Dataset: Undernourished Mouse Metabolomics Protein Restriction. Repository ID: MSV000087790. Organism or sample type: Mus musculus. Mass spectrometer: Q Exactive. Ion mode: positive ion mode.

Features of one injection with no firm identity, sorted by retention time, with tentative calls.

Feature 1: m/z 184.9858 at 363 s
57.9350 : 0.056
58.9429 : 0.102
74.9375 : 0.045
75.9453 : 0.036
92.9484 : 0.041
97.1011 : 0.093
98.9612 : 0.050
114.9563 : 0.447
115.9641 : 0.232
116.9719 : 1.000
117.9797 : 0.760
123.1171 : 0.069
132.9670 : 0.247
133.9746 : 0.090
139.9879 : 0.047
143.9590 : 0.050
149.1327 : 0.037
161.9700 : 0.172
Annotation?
Reads as inorganic or metal-containing ion. (p = 0.80)

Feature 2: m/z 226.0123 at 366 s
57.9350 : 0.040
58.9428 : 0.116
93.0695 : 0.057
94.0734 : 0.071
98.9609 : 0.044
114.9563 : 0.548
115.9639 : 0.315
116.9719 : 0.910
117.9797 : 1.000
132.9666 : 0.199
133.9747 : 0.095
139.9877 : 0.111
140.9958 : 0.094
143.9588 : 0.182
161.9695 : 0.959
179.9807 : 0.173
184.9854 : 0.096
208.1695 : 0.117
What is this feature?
Reads as inorganic or metal-containing ion. (p = 0.80)

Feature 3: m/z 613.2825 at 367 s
81.0699 : 0.105 [C6H9+]
107.0853 : 0.119 [C8H11+]
119.0856 : 0.104 [C9H11+]
126.0219 : 0.715 [C2H8NO3S+]
145.1013 : 0.108 [C11H13+]
157.1015 : 0.105 [C12H13+]
159.1167 : 0.131 [C12H15+]
199.1484 : 0.143 [C15H19+]
208.0635 : 0.146 [C7H14NO4S+]
209.1324 : 0.237
227.1430 : 0.157 [C16H19O+]
227.1781 : 0.118
319.2420 : 0.167
337.2523 : 0.344
462.2668 : 1.000
480.2768 : 0.514
498.2878 : 0.441
516.2998 : 0.181 [C26H46NO7S+ (H3NO3S lost)]
Best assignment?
The ion is C26H49N2O10S2+. Likely class: Steroids and steroid derivatives. (p = 0.97)

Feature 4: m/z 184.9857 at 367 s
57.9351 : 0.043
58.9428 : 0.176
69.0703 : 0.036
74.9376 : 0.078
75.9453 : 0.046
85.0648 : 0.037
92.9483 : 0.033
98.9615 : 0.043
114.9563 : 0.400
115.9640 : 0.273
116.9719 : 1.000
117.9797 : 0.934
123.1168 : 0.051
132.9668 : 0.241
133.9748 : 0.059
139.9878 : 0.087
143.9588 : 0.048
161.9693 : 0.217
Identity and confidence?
Reads as inorganic or metal-containing ion. (p = 0.80)

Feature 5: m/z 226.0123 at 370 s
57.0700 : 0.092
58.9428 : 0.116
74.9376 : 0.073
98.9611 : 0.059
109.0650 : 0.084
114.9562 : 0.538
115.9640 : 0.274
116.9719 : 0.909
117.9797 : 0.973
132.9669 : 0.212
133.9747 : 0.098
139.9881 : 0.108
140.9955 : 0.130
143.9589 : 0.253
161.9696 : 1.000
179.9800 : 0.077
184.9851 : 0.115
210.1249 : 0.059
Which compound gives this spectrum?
Reads as inorganic or metal-containing ion. (p = 0.80)

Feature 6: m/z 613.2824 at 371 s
105.0698 : 0.093 [C8H9+]
107.0856 : 0.127 [C8H11+]
119.0854 : 0.101 [C9H11+]
126.0219 : 0.703 [C2H8NO3S+]
145.1009 : 0.111 [C11H13+]
157.1015 : 0.101 [C12H13+]
159.1171 : 0.101 [C12H15+]
199.1482 : 0.129 [C15H19+]
208.0640 : 0.145 [C7H14NO4S+]
209.1324 : 0.166
213.1635 : 0.095 [C16H21+]
227.1429 : 0.151 [C16H19O+]
319.2409 : 0.220
337.2522 : 0.298
462.2668 : 1.000
480.2768 : 0.577
498.2883 : 0.444
516.2993 : 0.179 [C26H46NO7S+ (H3NO3S lost)]
Which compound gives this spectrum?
The ion is C26H49N2O10S2+. Likely class: Steroids and steroid derivatives. (p = 0.97)

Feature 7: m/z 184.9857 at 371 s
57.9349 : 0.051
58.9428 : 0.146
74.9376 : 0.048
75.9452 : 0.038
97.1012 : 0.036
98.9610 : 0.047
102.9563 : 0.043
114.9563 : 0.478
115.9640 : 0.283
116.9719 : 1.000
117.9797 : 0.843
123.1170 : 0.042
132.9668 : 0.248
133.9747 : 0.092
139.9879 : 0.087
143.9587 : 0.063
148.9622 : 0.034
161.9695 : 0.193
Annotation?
Reads as inorganic or metal-containing ion. (p = 0.80)

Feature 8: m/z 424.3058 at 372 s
55.0543 : 0.060 [C4H7+]
81.0698 : 0.090 [C6H9+]
93.0700 : 0.053 [C7H9+]
101.0593 : 0.043 [C5H9O2+]
107.0492 : 0.112 [C7H7O+]
133.1012 : 0.048 [C10H13+]
145.1015 : 0.060 [C11H13+]
169.0994 : 0.045
183.1161 : 0.063 [C14H15+]
197.1319 : 0.046 [C15H17+]
199.1481 : 0.046 [C15H19+]
199.8026 : 0.043
211.1469 : 0.072
267.1372 : 0.090
335.2365 : 0.128 [C24H31O+ (H11NO4 lost)]
353.2465 : 0.350 [C24H33O2+ (H9NO3 lost)]
371.2574 : 1.000 [C24H35O3+ (2 H2O + NH3 lost)]
424.3062 : 0.148 [C24H42NO5+ (precursor)]
Identity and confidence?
[M+NH4]+ of C24H38O5; best candidate, uncertain: 3-Dehydrocholic acid, CC(CCC(=O)O)C1CCC2C3C(O)CC4CC(=O)CCC4(C)C3CC(O)C12C. Likely class: Steroids and steroid derivatives. (p = 0.51).
Structure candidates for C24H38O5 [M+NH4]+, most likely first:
- 3-Dehydrocholic acid, CC(CCC(=O)O)C1CCC2C3C(O)CC4CC(=O)CCC4(C)C3CC(O)C12C (51%)
- CC(CCC(=O)O)C1CCC2C3C(O)CC4CC(O)CCC4(C)C3C(=O)CC12C (5%)
- CC(CCC(=O)O)C1CCC2C3CCC4CC(O)CC(=O)C4(C)C3CC(O)C12C (4%)
- other (40%)

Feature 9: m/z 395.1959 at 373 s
55.0543 : 0.072 [C4H7+]
67.0543 : 0.064 [C5H7+]
79.0541 : 0.082 [C6H7+]
81.0699 : 0.075 [C6H9+]
107.0491 : 0.546 [C7H7O+]
134.0597 : 0.059 [C8H8NO+]
152.0701 : 0.099 [C8H10NO2+]
201.1386 : 0.073 [C13H17N2+ (C10H10O4 lost)]
213.1026 : 0.072 [C13H13N2O+ (C10H14O3 lost)]
229.1334 : 0.763 [C14H17N2O+ (C9H10O3 lost)]
271.1443 : 0.082 [C16H19N2O2+ (C7H8O2 lost)]
273.1227 : 0.154 [C15H17N2O3+ (C8H10O lost)]
274.1272 : 0.067
288.1456 : 0.141 [C16H20N2O3+•]
289.1541 : 0.929 [C16H21N2O3+ (C7H6O lost)]
322.1615 : 0.063
335.1748 : 0.059 [C21H23N2O2+ (C2H4O2 lost)]
395.1945 : 1.000 [C23H27N2O4+ (precursor)]
What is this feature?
Likely formula C23H26N2O4 ([M+H]+, ion C23H27N2O4+). (p = 0.88)

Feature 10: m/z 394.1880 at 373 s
55.0545 : 0.075 [C4H7+]
67.0542 : 0.134 [C5H7+]
81.0698 : 0.100 [C6H9+]
107.0492 : 0.168 [C7H7O+]
189.1116 : 0.061
213.1027 : 0.056 [C13H13N2O+ (C8H11N3O2 lost)]
227.1180 : 0.077 [C14H15N2O+ (C7H9N3O2 lost)]
228.1207 : 0.083 [C9H16N4O3+•]
229.1320 : 0.112 [C12H15N5+•]
273.1223 : 0.217 [C15H17N2O3+ (C6H7N3 lost)]
277.2160 : 0.117
287.1380 : 0.126 [C16H19N2O3+ (C5H5N3 lost)]
288.1452 : 0.382 [C14H18N5O2+ (C7H6O lost)]
321.1598 : 0.164 [C20H21N2O2+ (CH3N3O lost)]
335.1763 : 0.060
359.1886 : 0.059
379.1655 : 0.062
394.1869 : 1.000 [C21H24N5O3+ (precursor)]
Annotation?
Ion formula probably C21H24N5O3+. (p = 0.59).
Structure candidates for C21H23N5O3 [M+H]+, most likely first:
- O=C(NN=Cc1ccc([N+](=O)[O-])cc1)c1cc(C23CC4CC(CC(C4)C2)C3)[nH]n1 (10%)
- O=C(NN=Cc1cccc([N+](=O)[O-])c1)c1cc(C23CC4CC(CC(C4)C2)C3)[nH]n1 (9%)
- NC(=O)c1ccc(CNC(=O)C(Cc2cnc[nH]2)NCc2ccc(O)cc2)cc1 (8%)
- NC(=O)C(NC(=O)C(Cc1cnc[nH]1)NCc1ccc(O)cc1)c1ccccc1 (6%)
- other (67%)

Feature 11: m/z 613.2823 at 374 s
105.0700 : 0.097 [C8H9+]
107.0857 : 0.106 [C8H11+]
119.0855 : 0.099 [C9H11+]
126.0219 : 0.649 [C2H8NO3S+]
133.1012 : 0.105 [C10H13+]
157.1012 : 0.102 [C12H13+]
185.1326 : 0.100 [C14H17+]
199.1482 : 0.134 [C15H19+]
208.0639 : 0.099 [C7H14NO4S+]
209.1325 : 0.201
213.1629 : 0.108 [C16H21+]
227.1429 : 0.168 [C16H19O+]
319.2414 : 0.197
337.2522 : 0.302
462.2667 : 1.000
480.2769 : 0.541
498.2872 : 0.467
516.2986 : 0.175 [C26H46NO7S+ (H3NO3S lost)]
Identity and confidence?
The ion is C26H49N2O10S2+. Likely class: Steroids and steroid derivatives. (p = 0.97)

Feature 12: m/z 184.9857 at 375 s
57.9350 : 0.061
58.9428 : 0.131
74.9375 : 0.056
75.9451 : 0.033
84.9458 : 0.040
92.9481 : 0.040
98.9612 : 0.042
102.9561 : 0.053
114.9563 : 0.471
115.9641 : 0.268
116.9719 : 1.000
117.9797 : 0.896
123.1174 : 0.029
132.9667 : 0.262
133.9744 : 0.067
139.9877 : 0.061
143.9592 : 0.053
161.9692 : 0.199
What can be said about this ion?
Reads as inorganic or metal-containing ion. (p = 0.80)

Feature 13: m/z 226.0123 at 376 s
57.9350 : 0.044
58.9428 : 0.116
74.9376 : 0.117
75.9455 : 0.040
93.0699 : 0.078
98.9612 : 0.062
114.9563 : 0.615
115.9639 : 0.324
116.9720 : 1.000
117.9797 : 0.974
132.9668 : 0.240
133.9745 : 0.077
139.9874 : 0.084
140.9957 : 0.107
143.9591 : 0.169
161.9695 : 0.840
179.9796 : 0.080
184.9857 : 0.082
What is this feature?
Reads as inorganic or metal-containing ion. (p = 0.80)

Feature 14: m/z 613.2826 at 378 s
95.0855 : 0.112 [C7H11+]
107.0855 : 0.095 [C8H11+]
119.0856 : 0.091 [C9H11+]
126.0219 : 0.635 [C2H8NO3S+]
145.1014 : 0.098 [C11H13+]
159.1166 : 0.106 [C12H15+]
199.1481 : 0.134 [C15H19+]
208.0642 : 0.131 [C7H14NO4S+]
209.1324 : 0.202
213.1638 : 0.089 [C16H21+]
227.1427 : 0.162 [C16H19O+]
227.1788 : 0.088 [C17H23+]
319.2415 : 0.197
337.2520 : 0.369
462.2668 : 1.000
480.2775 : 0.616
498.2876 : 0.545
516.2981 : 0.216 [C26H46NO7S+ (H3NO3S lost)]
What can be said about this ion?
The ion is C26H49N2O10S2+. Likely class: Steroids and steroid derivatives. (p = 0.97)

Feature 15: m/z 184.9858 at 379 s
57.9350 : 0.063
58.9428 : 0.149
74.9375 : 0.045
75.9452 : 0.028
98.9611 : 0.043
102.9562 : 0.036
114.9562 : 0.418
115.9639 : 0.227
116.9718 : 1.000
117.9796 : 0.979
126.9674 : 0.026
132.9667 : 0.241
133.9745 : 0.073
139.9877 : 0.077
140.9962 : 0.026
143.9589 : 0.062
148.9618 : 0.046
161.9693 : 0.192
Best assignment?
Reads as inorganic or metal-containing ion. (p = 0.80)

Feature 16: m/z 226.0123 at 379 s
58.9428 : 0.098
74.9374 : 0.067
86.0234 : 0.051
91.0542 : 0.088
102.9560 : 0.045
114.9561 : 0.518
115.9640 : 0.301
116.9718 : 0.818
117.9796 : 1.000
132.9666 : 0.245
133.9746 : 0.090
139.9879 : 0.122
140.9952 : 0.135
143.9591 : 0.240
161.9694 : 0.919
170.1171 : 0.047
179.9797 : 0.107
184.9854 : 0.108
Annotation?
Reads as inorganic or metal-containing ion. (p = 0.80)

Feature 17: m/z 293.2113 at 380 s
55.0543 : 0.158 [C4H7+]
67.0543 : 0.247 [C5H7+]
69.0698 : 0.195 [C5H9+]
79.0541 : 0.176 [C6H7+]
81.0334 : 0.260 [C5H5O+]
81.0699 : 0.267 [C6H9+]
91.0541 : 0.257 [C7H7+]
93.0699 : 0.253 [C7H9+]
95.0489 : 0.165 [C6H7O+ (C12H22O2 lost)]
95.0855 : 0.252 [C7H11+ (C11H18O3 lost)]
105.0697 : 0.245 [C8H9+ (C10H20O3 lost)]
107.0855 : 0.167 [C8H11+ (C10H18O3 lost)]
119.0853 : 0.242 [C9H11+ (C9H18O3 lost)]
121.1014 : 0.120 [C9H13+ (C9H16O3 lost)]
133.1012 : 0.122 [C10H13+ (C8H16O3 lost)]
151.1118 : 0.147 [C10H15O+ (C8H14O2 lost)]
275.1991 : 0.517
293.2107 : 1.000 [C18H29O3+ (precursor)]
What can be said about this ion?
Likely formula C18H28O3 ([M+H]+, ion C18H29O3+). Likely class: Fatty Acyls. (p = 0.79)

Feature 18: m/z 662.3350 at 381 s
79.0545 : 0.079 [C6H7+]
81.0698 : 0.132 [C6H9+]
91.0542 : 0.136 [C7H7+]
95.0855 : 0.123 [C7H11+]
105.0699 : 0.096 [C8H9+]
109.1008 : 0.094 [C8H13+]
119.0492 : 0.201 [C8H7O+]
119.0854 : 0.096 [C9H11+]
126.0219 : 1.000 [C2H8NO3S+]
145.1006 : 0.079 [C11H13+]
147.0441 : 0.592 [C9H7O2+]
159.1169 : 0.088 [C12H15+]
161.1322 : 0.091 [C12H17+]
199.1478 : 0.119 [C15H19+]
337.2524 : 0.141 [C24H33O+]
355.2599 : 0.084
462.2671 : 0.290 [C26H40NO4S+]
480.2773 : 0.396 [C26H42NO5S+ (C9H10O4 lost)]
Which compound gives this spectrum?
Likely formula C35H51NO9S ([M+H]+, ion C35H52NO9S+). Likely class: Steroids and steroid derivatives. (p = 0.85)

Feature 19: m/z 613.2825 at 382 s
81.0699 : 0.097 [C6H9+]
95.0854 : 0.088 [C7H11+]
105.0698 : 0.089 [C8H9+]
107.0857 : 0.099 [C8H11+]
126.0220 : 0.605 [C2H8NO3S+]
157.1010 : 0.083 [C12H13+]
159.1169 : 0.108 [C12H15+]
199.1480 : 0.130 [C15H19+]
208.0631 : 0.142
209.1321 : 0.193
213.1645 : 0.112 [C16H21+]
227.1430 : 0.158 [C16H19O+]
319.2416 : 0.210
337.2520 : 0.314
462.2669 : 1.000
480.2777 : 0.574
498.2883 : 0.475
516.2994 : 0.182 [C26H46NO7S+ (H3NO3S lost)]
Which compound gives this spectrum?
The ion is C26H49N2O10S2+. Likely class: Steroids and steroid derivatives. (p = 0.97)

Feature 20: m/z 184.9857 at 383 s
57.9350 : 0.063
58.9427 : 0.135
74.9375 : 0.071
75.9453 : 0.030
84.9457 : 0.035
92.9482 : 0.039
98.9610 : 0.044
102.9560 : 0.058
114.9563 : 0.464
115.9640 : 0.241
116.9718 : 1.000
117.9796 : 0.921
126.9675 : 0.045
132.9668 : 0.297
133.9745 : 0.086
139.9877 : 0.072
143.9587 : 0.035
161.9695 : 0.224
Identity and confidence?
Reads as inorganic or metal-containing ion. (p = 0.80)

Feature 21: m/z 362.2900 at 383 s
55.0545 : 0.454 [C4H7+]
67.0542 : 1.000 [C5H7+]
69.0698 : 0.296 [C5H9+]
81.0699 : 0.774 [C6H9+]
83.0854 : 0.457 [C6H11+]
93.0699 : 0.424 [C7H9+]
95.0855 : 0.397 [C7H11+]
97.1011 : 0.399 [C7H13+]
99.0803 : 0.317 [C6H11O+]
107.0858 : 0.441 [C8H11+]
109.1011 : 0.639 [C8H13+]
173.1171 : 0.630 [C9H17O3+ (C10H23NO2 lost)]
187.1331 : 0.540 [C10H19O3+ (C9H21NO2 lost)]
195.1382 : 0.499 [C12H19O2+ (C7H21NO3 lost)]
203.1275 : 0.389 [C10H19O4+ (C9H21NO lost)]
227.1630 : 0.384
277.2157 : 0.605 [C18H29O2+ (CH11NO3 lost)]
309.2428 : 0.307 [C19H33O3+ (2 H2O + NH3 lost)]
Identity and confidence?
Likely formula C19H36O5 ([M+NH4]+, ion C19H40NO5+). Likely class: Fatty Acyls. (p = 0.98)

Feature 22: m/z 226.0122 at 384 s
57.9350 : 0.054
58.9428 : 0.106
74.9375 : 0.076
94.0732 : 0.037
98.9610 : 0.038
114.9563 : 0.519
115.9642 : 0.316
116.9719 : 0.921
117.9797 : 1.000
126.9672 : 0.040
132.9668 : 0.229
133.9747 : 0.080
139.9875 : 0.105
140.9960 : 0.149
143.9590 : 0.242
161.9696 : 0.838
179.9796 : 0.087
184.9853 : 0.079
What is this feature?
Reads as inorganic or metal-containing ion. (p = 0.80)

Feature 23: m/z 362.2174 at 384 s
55.0544 : 0.355 [C4H7+]
67.0543 : 1.000 [C5H7+]
71.0854 : 0.263 [C5H11+]
81.0698 : 0.548 [C6H9+]
83.0854 : 0.275 [C6H11+]
93.0698 : 0.415 [C7H9+]
97.1011 : 0.285 [C7H13+]
107.0854 : 0.256 [C8H11+]
109.1011 : 0.884 [C8H13+]
125.0961 : 0.271 [C8H13O+]
149.1323 : 0.250 [C11H17+]
155.1063 : 0.289 [C9H15O2+]
173.1172 : 0.670 [C9H17O3+ (C8H15NO4 lost)]
187.1327 : 0.799 [C10H19O3+ (C7H13NO4 lost)]
195.1378 : 0.322 [C12H19O2+ (C5H13NO5 lost)]
203.1276 : 0.382 [C10H19O4+ (C7H13NO3 lost)]
277.2157 : 0.611
309.2414 : 0.244
Identity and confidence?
Ion formula probably C17H32NO7+. This spectrum alone may not be enough to confirm it. (p = 0.63)

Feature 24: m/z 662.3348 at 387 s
67.0542 : 0.093 [C5H7+]
81.0697 : 0.075 [C6H9+]
85.0647 : 0.110 [C5H9O+]
91.0542 : 0.100 [C7H7+]
93.0698 : 0.124 [C7H9+]
95.0856 : 0.095 [C7H11+]
105.0698 : 0.065 [C8H9+]
107.0854 : 0.062 [C8H11+]
119.0490 : 0.194 [C8H7O+]
119.0854 : 0.106 [C9H11+]
126.0220 : 1.000 [C2H8NO3S+]
145.1012 : 0.065 [C11H13+]
147.0439 : 0.471 [C9H7O2+]
159.1168 : 0.127 [C12H15+]
337.2531 : 0.154 [C24H33O+]
355.2638 : 0.086 [C24H35O2+]
462.2676 : 0.316
480.2785 : 0.374 [C26H42NO5S+ (C9H10O4 lost)]
Annotation?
Likely formula C35H51NO9S ([M+H]+, ion C35H52NO9S+). Likely class: Steroids and steroid derivatives. (p = 0.86)

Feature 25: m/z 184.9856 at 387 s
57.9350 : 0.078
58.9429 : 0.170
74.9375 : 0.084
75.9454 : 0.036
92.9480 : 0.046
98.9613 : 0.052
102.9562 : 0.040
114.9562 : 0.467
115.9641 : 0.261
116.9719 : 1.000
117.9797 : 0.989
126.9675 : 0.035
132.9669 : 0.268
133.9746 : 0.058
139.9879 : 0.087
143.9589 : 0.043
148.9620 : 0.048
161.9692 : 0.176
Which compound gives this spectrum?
Reads as inorganic or metal-containing ion. (p = 0.80)
